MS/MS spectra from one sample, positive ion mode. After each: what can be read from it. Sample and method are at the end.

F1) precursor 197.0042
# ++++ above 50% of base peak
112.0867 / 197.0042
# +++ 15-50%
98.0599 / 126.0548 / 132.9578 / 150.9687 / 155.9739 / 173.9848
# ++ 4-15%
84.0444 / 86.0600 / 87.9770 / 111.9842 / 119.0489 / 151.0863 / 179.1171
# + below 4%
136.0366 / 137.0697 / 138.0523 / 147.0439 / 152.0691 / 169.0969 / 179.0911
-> No annotation. tR 0.4 min.

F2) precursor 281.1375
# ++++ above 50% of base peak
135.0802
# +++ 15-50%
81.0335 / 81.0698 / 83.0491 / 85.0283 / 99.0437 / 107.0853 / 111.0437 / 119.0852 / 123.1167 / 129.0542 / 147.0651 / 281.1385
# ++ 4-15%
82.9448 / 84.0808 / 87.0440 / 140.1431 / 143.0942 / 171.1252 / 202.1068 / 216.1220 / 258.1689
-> Mass differences fit C6H10O4 to 135.0802, C6H10O5 to 119.0852. By mass alone: 135.0802 C9H11O+, 129.0542 C6H9O3+, 123.1167 C9H15+, 111.0437 C6H7O2+, 107.0853 C8H11+, 99.0437 C5H7O2+, 85.0283 C4H5O2+, 83.0491 C5H7O+. tR 2.9 min.

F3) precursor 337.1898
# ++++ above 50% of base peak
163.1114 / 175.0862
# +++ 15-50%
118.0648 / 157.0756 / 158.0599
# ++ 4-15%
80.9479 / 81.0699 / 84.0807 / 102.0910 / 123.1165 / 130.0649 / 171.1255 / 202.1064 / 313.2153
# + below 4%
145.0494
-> Best ion formula, uncertain: C21H25N2O2+. tR 3.4 min.

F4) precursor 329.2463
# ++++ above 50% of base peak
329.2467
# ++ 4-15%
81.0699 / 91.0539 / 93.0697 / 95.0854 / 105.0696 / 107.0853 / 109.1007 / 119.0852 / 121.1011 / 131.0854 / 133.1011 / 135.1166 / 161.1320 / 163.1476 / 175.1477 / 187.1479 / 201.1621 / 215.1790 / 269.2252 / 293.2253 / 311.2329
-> Mass differences fit 2 H2O to 293.2253, C2H4O2 to 269.2252. Ion formula C22H33O2+; adduct and structure open. tR 6.3 min.

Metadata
Species: Homo sapiens
Acquired on: Q Exactive
Study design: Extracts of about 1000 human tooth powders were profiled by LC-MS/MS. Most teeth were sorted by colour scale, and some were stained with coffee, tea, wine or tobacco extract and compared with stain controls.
Material: tooth powder
Extract: methanol-water (1:1)
Clinical group: no disease reported
Method: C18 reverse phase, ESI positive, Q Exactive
Project: phase2 1000 teeth
